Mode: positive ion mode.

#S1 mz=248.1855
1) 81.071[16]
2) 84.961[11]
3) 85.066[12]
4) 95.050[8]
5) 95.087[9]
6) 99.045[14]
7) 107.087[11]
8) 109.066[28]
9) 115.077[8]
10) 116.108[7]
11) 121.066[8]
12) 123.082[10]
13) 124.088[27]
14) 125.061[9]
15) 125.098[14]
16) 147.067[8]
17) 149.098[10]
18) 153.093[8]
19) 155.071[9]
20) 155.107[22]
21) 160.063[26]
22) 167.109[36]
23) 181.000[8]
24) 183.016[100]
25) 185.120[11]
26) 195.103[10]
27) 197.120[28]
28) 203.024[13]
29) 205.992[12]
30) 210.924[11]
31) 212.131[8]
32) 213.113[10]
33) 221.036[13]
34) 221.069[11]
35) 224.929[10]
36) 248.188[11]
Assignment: Tentative composition C12H26NO4+. A better scan would help confirm this. Some main peaks are unassigned, so the spectrum may be mixed. Observed at 0.9 min.

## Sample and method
Organism or sample type: Homo sapiens
Acquired on: Q Exactive
Preparation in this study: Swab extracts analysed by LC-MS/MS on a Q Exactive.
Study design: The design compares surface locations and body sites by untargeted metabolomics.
Sample: material: skin swab; area: right
Project: MS Human habitat Group 3
MassIVE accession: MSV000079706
